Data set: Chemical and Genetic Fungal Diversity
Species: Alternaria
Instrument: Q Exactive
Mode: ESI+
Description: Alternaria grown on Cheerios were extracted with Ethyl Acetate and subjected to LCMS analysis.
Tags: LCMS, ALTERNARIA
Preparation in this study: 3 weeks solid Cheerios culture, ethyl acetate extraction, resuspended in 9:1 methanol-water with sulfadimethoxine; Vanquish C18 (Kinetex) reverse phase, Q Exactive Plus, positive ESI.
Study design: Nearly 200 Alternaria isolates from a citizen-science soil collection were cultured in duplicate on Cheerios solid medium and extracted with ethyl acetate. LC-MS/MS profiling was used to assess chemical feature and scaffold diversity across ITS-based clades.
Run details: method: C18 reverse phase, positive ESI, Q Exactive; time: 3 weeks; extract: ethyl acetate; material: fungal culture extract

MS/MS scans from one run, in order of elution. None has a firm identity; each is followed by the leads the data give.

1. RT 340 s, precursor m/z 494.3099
vs, above 50% of base peak:
209.1167 [C12H17O3+]
s, 15-50%:
135.0801 [C9H11O+]
m, 4-15%:
173.0956 [C12H13O+]; 210.1200; 177.0879; 163.0723; 309.2050 [C18H29O4+]
w, below 4%:
165.0905; 253.1423; 123.0436; 95.0489; 191.1061; 341.1735; 136.0836; 207.0986; 101.0595; 235.1323; 433.2189
Interpretation: [M+NH4]+ of C27H40O7, probably CCCCOCCOCC(O)COc1ccc(C(C)(C)c2ccc(OCC(O)CO)cc2)cc1. Class: Benzene and substituted derivatives. (p = 0.78).
Candidates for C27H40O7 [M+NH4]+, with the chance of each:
  CCCCOCCOCC(O)COc1ccc(C(C)(C)c2ccc(OCC(O)CO)cc2)cc1 (78%)
  none of these (22%)

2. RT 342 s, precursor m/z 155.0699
vs, above 50% of base peak:
155.0698 [C8H11O3+ (precursor)]
s, 15-50%:
137.0230; 127.0386 [C6H7O3+]
m, 4-15%:
137.0594 [C8H9O2+]; 81.0697 [C6H9+]; 109.0645 [C7H9O+]; 113.9634; 109.0281 [C6H5O2+]; 58.0653; 95.0489 [C6H7O+]; 131.9740; 67.0542 [C5H7+]; 114.0911; 72.9370
w, below 4%:
109.1009; 95.0853; 111.0438 [C6H7O2+]; 79.0541 [C6H7+]
Interpretation: C8H11O3+; most likely C8H10O3 as [M+H]+. No structure assigned. (p = 0.74)

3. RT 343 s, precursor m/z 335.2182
vs, above 50% of base peak:
335.2185 [C18H32NaO4+ (precursor)]
m, 4-15%:
257.0803; 195.1010 [C11H15O3+]; 95.0853 [C7H11+]; 289.0550
w, below 4%:
294.0597; 207.0988 [C10H16NaO3+]; 317.1755; 167.0702 [C9H11O3+]; 271.0443; 139.1113 [C9H15O+]; 123.0442 [C7H7O2+]; 81.0697 [C6H9+]; 317.2068 [C18H30NaO3+]; 229.9588; 95.0489 [C6H7O+]; 121.1009 [C9H13+]; 299.1630
Interpretation: C18H32NaO4+; most likely C18H32O4 as [M+Na]+. No structure assigned. This scan alone may not settle the call. (p = 0.74)

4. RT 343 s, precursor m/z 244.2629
vs, above 50% of base peak:
244.2628 [C15H34NO+ (precursor)]
m, 4-15%:
62.0601 [C2H8NO+]; 226.2523 [C15H32N+]; 57.0700 [C4H9+]
w, below 4%:
71.0854 [C5H11+]; 70.0651 [C4H8N+]; 120.0806; 217.0848; 85.1009 [C6H13+]; 199.0751; 227.0697; 69.0699 [C5H9+]; 189.0540; 189.0907; 81.0697 [C6H9+]; 119.0851; 191.0334; 95.0852 [C7H11+]
Interpretation: C15H34NO+; most likely C15H33NO as [M+H]+. No structure assigned. (p = 0.80)

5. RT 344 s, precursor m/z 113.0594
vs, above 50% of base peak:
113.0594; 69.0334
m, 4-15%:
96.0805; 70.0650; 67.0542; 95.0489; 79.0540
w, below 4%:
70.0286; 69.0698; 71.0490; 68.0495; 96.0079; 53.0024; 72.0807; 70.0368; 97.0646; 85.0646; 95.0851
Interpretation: Small ions: 95.0489 C6H7O+, 79.0540 C6H7+, 70.0286 C3H4NO+, 69.0698 C5H9+, 69.0334 C4H5O+, 67.0542 C5H7+. No confident formula. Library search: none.

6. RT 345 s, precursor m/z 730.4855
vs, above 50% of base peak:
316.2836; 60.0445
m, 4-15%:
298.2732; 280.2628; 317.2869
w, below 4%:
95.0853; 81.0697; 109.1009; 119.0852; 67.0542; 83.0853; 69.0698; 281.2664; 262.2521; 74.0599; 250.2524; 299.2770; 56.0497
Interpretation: Small ions: 60.0445 C2H6NO+. Tentative formulas, best first: C42H68NO9+ (88% of fragment height). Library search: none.

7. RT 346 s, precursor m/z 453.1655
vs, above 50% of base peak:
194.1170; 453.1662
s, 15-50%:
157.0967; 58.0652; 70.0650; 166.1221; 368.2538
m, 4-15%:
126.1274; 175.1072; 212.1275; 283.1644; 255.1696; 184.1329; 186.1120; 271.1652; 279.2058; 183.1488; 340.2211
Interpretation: Small ions: 166.1221 C10H16NO+, 157.0967 C7H13N2O2+, 126.1274 C8H16N+, 70.0650 C4H8N+, 58.0652 C3H8N+. Often a marker: 70.0650 (proline immonium); isomers are possible. Tentative formulas, best first: C19H30N2NaO7S+ (91% of fragment height). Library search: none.

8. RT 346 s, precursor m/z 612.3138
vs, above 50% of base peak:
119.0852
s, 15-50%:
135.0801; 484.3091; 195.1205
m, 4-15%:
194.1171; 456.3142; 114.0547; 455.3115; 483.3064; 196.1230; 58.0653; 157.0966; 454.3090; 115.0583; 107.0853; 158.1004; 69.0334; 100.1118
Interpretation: Small ions: 157.0966 C7H13N2O2+, 135.0801 C9H11O+, 119.0852 C9H11+, 114.0547 C5H8NO2+, 58.0653 C3H8N+. No confident formula. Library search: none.

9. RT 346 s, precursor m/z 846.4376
vs, above 50% of base peak:
119.0852 [C9H11+]
s, 15-50%:
135.0801 [C9H11O+]; 415.2102 [C24H31O6+]
m, 4-15%:
281.1375 [C15H21O5+]; 120.0885
w, below 4%:
69.0334; 107.0853; 129.0543; 147.0648; 416.2139; 111.0437; 133.0645; 136.0833; 83.0488; 85.0282
Interpretation: [2M+NH4]+ of C24H30O6; a weak lead is Dimethyldibenzylidene sorbitol, Cc1ccc(C2OC3COC(c4ccc(C)c(C)c4)OC3C(C(O)CO)O2)cc1C or something close to it. This ion alone may not settle the call. (p = 0.53)

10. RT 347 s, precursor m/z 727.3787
vs, above 50% of base peak:
727.3788 [C27H52N12NaO10+ (precursor)]; 337.1583
s, 15-50%:
177.0878; 207.0983; 369.1843; 413.2105
m, 4-15%:
381.1845; 695.3528 [C26H48N12NaO9+]; 310.1474 [C11H21N5NaO4+]; 622.3007 [C23H41N11NaO8+]; 338.1628; 367.1678; 305.1322; 261.1063 [C9H14N6NaO2+]
w, below 4%:
383.1996; 283.1508; 221.1140; 414.2130
Interpretation: Best ion formula, uncertain: C27H52N12NaO10+. (p = 0.52).
Candidates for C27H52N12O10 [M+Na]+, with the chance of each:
  COCN(COC)c1nc(N(COC)COC)nc(N(COC)CN(COC)c2nc(N(COC)COC)nc(N(COC)COC)n2)n1 (46%)
  none of these (54%)

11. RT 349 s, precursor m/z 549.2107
vs, above 50% of base peak:
95.0489 [C6H7O+]
s, 15-50%:
67.0542 [C5H7+]
m, 4-15%:
181.0490 [C9H9O4+]; 231.1010 [C14H15O3+]
w, below 4%:
217.0854; 65.0386; 96.0522; 285.1845; 165.0542; 404.1601; 232.1078; 303.1943; 531.3644; 233.1161; 355.1156; 309.1111; 163.0382
Interpretation: Best ion formula, uncertain: C31H33O9+. This ion alone may not settle the call. (p = 0.69)

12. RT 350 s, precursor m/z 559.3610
vs, above 50% of base peak:
95.0853 [C7H11+]; 107.0853 [C8H11+]; 109.1009 [C8H13+]; 121.1009 [C9H13+]; 133.1009 [C10H13+]; 201.1633 [C15H21+]; 437.3403 [C30H45O2+]; 147.1164 [C11H15+]; 159.1164 [C12H15+]
s, 15-50%:
145.1008 [C11H13+]; 119.0853 [C9H11+]; 219.1738 [C15H23O+]; 135.1165 [C10H15+]; 97.1011 [C7H13+]; 81.0697 [C6H9+]; 187.1478 [C14H19+]; 167.1063 [C10H15O2+]; 455.3511 [C30H47O3+]
Interpretation: Best ion formula, uncertain: C33H51O7+. (p = 0.57)

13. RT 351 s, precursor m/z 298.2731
vs, above 50% of base peak:
280.2626 [C18H34NO+]
s, 15-50%:
95.0853 [C7H11+]; 81.0697 [C6H9+]
m, 4-15%:
135.0801 [C9H11O+]; 67.0542 [C5H7+]; 107.0852 [C8H11+]; 69.0334 [C4H5O+]; 250.2522 [C17H32N+]; 281.2659; 69.0698 [C5H9+]; 109.1009 [C8H13+]; 83.0853 [C6H11+]; 93.0696 [C7H9+]; 262.2518 [C18H32N+]; 79.0540 [C6H7+]; 121.1008 [C9H13+]; 129.0542; 55.0544 [C4H7+]
Interpretation: Tentatively the lipid SPB 18:2;O2 (C18H35NO2, [M+H]+). (p = 0.69)

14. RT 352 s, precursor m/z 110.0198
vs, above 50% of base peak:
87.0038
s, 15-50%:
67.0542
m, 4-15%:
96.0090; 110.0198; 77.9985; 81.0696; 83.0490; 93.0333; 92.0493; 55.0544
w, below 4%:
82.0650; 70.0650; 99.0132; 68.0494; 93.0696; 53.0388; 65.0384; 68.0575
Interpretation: No confident formula. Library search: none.

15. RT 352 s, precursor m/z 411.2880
vs, above 50% of base peak:
251.1786 [C19H23+]; 269.1892 [C19H25O+]
s, 15-50%:
214.1067; 411.2873 [C27H39O3+ (precursor)]; 393.2772 [C27H37O2+]; 182.1170; 85.0645 [C5H9O+]; 394.2752
m, 4-15%:
157.1006 [C12H13+]; 252.1825; 113.0593 [C6H9O2+]; 159.1163 [C12H15+]; 81.0696 [C6H9+]; 270.1935; 145.1008 [C11H13+]; 95.0488 [C6H7O+]; 213.1630 [C16H21+]; 143.0851 [C11H11+]
Interpretation: Best ion formula, uncertain: C27H39O3+. (p = 0.56)

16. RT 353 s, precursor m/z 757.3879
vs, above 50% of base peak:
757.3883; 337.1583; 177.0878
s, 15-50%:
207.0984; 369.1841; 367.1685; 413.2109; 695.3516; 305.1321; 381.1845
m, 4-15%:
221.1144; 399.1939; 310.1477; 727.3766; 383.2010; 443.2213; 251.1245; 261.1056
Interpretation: Neutral losses: CH2O to 727.3766. No confident formula. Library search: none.

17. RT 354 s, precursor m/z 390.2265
vs, above 50% of base peak:
149.0229 [C8H5O3+]; 123.0437 [C7H7O2+]; 163.0748 [C10H11O2+]
s, 15-50%:
121.0645 [C8H9O+]
m, 4-15%:
165.0905 [C10H13O2+]; 71.0854 [C5H11+]; 345.1685 [C20H25O5+]; 167.0331 [C8H7O4+]; 177.0880; 135.0800 [C9H11O+]; 57.0700 [C4H9+]; 181.0856 [C10H13O3+]; 207.0986; 161.0594 [C10H9O2+]; 257.1531 [C17H21O2+]; 285.1479 [C18H21O3+]; 93.0697 [C7H9+]; 303.1579 [C18H23O4+]
Interpretation: C22H32NO5+; most likely C22H28O5 as [M+NH4]+. No structure assigned. (p = 0.76)

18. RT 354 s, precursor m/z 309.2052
vs, above 50% of base peak:
99.0802 [C6H11O+]; 71.0854 [C5H11+]; 193.1219 [C12H17O2+]
s, 15-50%:
291.1951 [C18H27O3+]; 175.1113 [C12H15O+]; 151.1113 [C10H15O+]; 81.0697 [C6H9+]; 177.0905 [C11H13O2+]; 245.1893 [C17H25O+]; 107.0853 [C8H11+]; 179.1061 [C11H15O2+]; 309.2060 [C18H29O4+ (precursor)]; 95.0853 [C7H11+]; 95.0489 [C6H7O+]; 99.0438 [C5H7O2+]; 123.0801 [C8H11O+]; 273.1846 [C18H25O2+]
m, 4-15%:
109.1010 [C8H13+]
Interpretation: Tentatively the lipid FA 18:4;O2 (C18H28O4, [M+H]+). (p = 0.67)

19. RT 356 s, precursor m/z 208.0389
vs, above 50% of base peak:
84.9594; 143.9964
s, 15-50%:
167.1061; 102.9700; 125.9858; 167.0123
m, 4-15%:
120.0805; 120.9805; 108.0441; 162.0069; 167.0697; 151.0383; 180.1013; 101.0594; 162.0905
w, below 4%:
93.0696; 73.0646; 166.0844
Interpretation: Likely inorganic or metal-containing ion. This scan alone may not settle the call. (p = 0.78)

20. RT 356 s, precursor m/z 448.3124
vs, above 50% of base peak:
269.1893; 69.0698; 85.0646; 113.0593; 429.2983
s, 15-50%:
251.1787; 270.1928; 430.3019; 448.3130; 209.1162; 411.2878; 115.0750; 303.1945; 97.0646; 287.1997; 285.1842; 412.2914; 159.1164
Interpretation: Ion formula C27H43O5+; adduct and structure open. What was isolated is the M+1 isotope of that ion. (p = 0.97)

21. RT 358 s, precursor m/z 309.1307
vs, above 50% of base peak:
309.1298 [C14H22NaO6+ (precursor)]
s, 15-50%:
99.0802 [C6H11O+]; 193.1219 [C12H17O2+]; 291.1945
m, 4-15%:
71.0854 [C5H11+]; 81.0697 [C6H9+]; 175.1111 [C12H15O+]; 273.1844; 151.1114 [C10H15O+]; 123.0437 [C7H7O2+]; 95.0853 [C7H11+]; 179.1060 [C11H15O2+]; 245.1891; 95.0490 [C6H7O+]; 177.0905 [C11H13O2+]
w, below 4%:
107.0852 [C8H11+]; 141.0907 [C8H13O2+]; 69.0698 [C5H9+]
Interpretation: Best ion formula, uncertain: C14H22NaO6+. This ion alone may not settle the call. (p = 0.50)

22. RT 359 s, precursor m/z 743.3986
vs, above 50% of base peak:
164.1066 [C10H14NO+]; 192.1014 [C11H14NO2+]
s, 15-50%:
220.0962 [C12H14NO3+]; 135.0801 [C9H11O+]; 423.2265 [C25H31N2O4+]; 395.2317 [C24H31N2O3+]
m, 4-15%:
235.1434 [C13H19N2O2+]; 512.2740 [C28H38N3O6+]; 193.1049; 263.1381 [C14H19N2O3+]; 165.1102; 136.0753 [C8H10NO+]; 107.0488 [C7H7O+]
w, below 4%:
178.0858; 121.0644; 396.2353; 424.2299; 327.1689
Interpretation: Best ion formula, uncertain: C42H55N4O8+. (p = 0.78)

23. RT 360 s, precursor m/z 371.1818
vs, above 50% of base peak:
371.1817 [C20H28NaO5+ (precursor)]
w, below 4%:
356.2103; 147.0649 [C6H11O4+]; 129.0546 [C6H9O3+]; 357.2193; 111.0439 [C6H7O2+]; 352.1913
Interpretation: C20H28NaO5+; most likely C20H28O5 as [M+Na]+. No structure assigned. This scan alone may not settle the call. (p = 0.84)

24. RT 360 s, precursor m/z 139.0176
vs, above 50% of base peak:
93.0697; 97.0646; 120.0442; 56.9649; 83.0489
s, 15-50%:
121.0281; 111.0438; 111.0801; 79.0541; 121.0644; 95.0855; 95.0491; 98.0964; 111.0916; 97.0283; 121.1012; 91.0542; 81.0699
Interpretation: No confident formula. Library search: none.

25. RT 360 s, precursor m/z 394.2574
vs, above 50% of base peak:
195.1012 [C11H15O3+]; 349.1999 [C20H29O5+]; 331.1894 [C20H27O4+]
s, 15-50%:
313.1790 [C20H25O3+]; 182.1172 [C10H16NO2+]
m, 4-15%:
191.1062 [C12H15O2+]; 249.1633 [C19H21+]; 183.1016 [C10H15O3+]; 350.2043; 69.0698 [C5H9+]; 332.1927; 219.1015 [C13H15O3+]; 173.0956 [C12H13O+]; 141.0907 [C8H13O2+]; 196.1046; 81.0698 [C6H9+]; 149.0956 [C10H13O+]; 213.1629 [C16H21+]
Interpretation: Best ion formula, uncertain: C22H36NO5+. (p = 0.84)
